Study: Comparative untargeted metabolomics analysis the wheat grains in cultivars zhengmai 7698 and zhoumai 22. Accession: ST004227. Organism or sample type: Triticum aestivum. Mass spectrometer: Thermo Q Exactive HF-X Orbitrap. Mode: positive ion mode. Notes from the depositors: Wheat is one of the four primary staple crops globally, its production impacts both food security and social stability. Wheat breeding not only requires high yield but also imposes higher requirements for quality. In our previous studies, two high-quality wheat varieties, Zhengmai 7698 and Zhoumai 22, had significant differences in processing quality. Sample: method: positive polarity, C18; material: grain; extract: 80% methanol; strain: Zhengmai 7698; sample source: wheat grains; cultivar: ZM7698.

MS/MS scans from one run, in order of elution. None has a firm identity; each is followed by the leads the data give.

{"spectrum": "S1", "precursor": 661.4630, "charge": "1+", "rt_s": 644, "energy": 40, "mzs": [57.0707, 71.0861, 81.0703, 95.0860, 100.9557, 109.1026, 181.9926, 255.9713, 300.9531, 313.2735, 349.1983, 405.2256, 661.4641], "intensities": [13, 15, 10, 11, 6, 7, 6, 7, 31, 12, 95, 30, 1000], "ann": ["C4H9+", "C5H11+", "C6H9+", "C7H11+", "", "", "", "", "", "C19H37O3+", "C18H30NaO5+", "C21H34NaO6+", "C37H66NaO8+ precursor"]}
ID: Likely formula C37H66O8 ([M+Na]+, ion C37H66NaO8+). Confidence 0.91.
Ranked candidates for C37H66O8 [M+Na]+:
  CCCCCCCCCCCCCCCC(=O)OCC(O)COC(=O)CC=CCC1C(O)CC(O)C1C=CC(O)CCCCC 0.07
  CCCCCC(O)C=CC1C(O)CC(O)C1CC=CCC(=O)OCC(O)COC(=O)CCCCCCCCCCCCC(C)C 0.06
  something else 0.87

{"spectrum": "S2", "precursor": 933.7166, "charge": "1+", "rt_s": 645, "energy": 40, "mzs": [67.0548, 69.0705, 79.0547, 81.0705, 91.0547, 93.0700, 95.0859, 97.1015, 99.0807, 105.0700, 107.0856, 109.1012, 119.0855, 135.1165, 300.9111, 300.9700, 335.2191, 337.2347, 637.4811, 653.4737, 709.8333, 933.7141], "intensities": [57, 13, 25, 52, 10, 33, 46, 10, 11, 13, 21, 18, 11, 14, 13, 38, 21, 38, 13, 37, 11, 1000], "ann": ["C5H7+", "C5H9+", "C6H7+", "C6H9+", "C7H7+", "C7H9+", "C7H11+", "C7H13+", "C6H11O+", "C8H9+", "C8H11+", "C8H13+", "C9H11+", "C10H15+", "", "", "C18H32NaO4+", "C18H34NaO4+", "C39H66NaO5+", "", "", "C57H98NaO8+ precursor"]}
ID: Ion formula probably C57H98NaO8+.

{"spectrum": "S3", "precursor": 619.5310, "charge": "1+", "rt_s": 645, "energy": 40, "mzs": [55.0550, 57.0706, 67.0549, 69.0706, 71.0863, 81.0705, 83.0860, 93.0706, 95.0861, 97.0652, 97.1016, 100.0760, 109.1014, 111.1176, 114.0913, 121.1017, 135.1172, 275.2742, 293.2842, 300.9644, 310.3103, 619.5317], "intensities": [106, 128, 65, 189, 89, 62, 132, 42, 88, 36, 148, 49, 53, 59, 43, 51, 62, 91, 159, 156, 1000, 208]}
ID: Fragments with one fitting formula: 135.1172 C10H15+, 121.1017 C9H13+, 111.1176 C8H15+, 109.1014 C8H13+, 97.1016 C7H13+, 95.0861 C7H11+, 83.0860 C6H11+, 81.0705 C6H9+, 71.0863 C5H11+, 69.0706 C5H9+, 67.0549 C5H7+, 57.0706 C4H9+, 55.0550 C4H7+. The spectrum may be mixed.

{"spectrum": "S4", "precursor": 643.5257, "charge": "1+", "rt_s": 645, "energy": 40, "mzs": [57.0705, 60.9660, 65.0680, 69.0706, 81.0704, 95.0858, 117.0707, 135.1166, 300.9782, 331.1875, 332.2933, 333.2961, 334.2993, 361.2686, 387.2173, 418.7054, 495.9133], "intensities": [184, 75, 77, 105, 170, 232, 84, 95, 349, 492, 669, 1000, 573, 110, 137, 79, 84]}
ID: Composition C39H72NaO5+; not identified further. This scan alone may not settle the call. The spectrum may be mixed.

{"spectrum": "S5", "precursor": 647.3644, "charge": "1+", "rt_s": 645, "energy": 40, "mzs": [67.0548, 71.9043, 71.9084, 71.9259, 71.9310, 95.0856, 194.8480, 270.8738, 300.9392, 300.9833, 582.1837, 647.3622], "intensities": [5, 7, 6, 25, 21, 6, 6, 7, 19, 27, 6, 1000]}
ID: Fragments with one fitting formula: 95.0856 C7H11+, 67.0548 C5H7+.

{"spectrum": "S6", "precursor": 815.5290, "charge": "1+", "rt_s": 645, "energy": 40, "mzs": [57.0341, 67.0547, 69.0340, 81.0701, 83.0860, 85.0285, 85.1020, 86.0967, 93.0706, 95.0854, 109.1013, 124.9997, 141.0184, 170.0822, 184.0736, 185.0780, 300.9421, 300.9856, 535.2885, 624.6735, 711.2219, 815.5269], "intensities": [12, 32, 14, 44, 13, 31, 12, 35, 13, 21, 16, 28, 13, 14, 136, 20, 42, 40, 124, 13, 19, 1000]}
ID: Fragments with one fitting formula: 170.0822 C8H12NO3+, 109.1013 C8H13+, 95.0854 C7H11+, 93.0706 C7H9+, 86.0967 C5H12N+, 85.1020 C6H13+, 85.0285 C4H5O2+, 83.0860 C6H11+, 81.0701 C6H9+, 69.0340 C4H5O+, 67.0547 C5H7+, 57.0341 C3H5O+.

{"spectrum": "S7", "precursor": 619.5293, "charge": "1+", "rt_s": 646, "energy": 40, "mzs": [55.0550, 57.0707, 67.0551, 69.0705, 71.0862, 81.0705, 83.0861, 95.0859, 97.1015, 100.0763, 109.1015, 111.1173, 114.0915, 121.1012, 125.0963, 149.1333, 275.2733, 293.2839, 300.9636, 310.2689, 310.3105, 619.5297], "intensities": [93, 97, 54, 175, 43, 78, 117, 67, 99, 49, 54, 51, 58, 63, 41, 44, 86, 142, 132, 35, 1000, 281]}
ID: Ion formula probably C39H71O5+. This scan alone may not settle the call. Much of the strong signal is not assigned to this ion. The spectrum may be mixed.

{"spectrum": "S8", "precursor": 714.5039, "charge": "1+", "rt_s": 646, "energy": 40, "mzs": [55.0551, 57.0707, 67.0550, 69.0705, 71.0862, 79.0548, 81.0705, 85.1019, 91.0546, 93.0703, 95.0859, 107.0860, 121.1011, 184.0738, 280.2631, 300.9674, 304.2634, 433.2324, 573.4878, 574.4911, 710.9767, 711.0982], "intensities": [75, 171, 195, 70, 92, 97, 134, 54, 48, 195, 212, 51, 46, 120, 53, 252, 88, 119, 1000, 128, 61, 72], "ann": ["C4H7+", "C4H9+", "C5H7+", "C5H9+", "C5H11+", "C6H7+", "C6H9+", "C6H13+", "C7H7+", "C7H9+", "C7H11+", "C8H11+", "C9H13+", "C5H15NO4P+", "C18H34NO+", "", "C20H34NO+", "", "C37H65O4+ (C2H8NO4P lost)", "", "", ""]}
ID: Ion formula probably C39H73NO8P+. Class: Glycerophospholipids. Confidence 0.75.
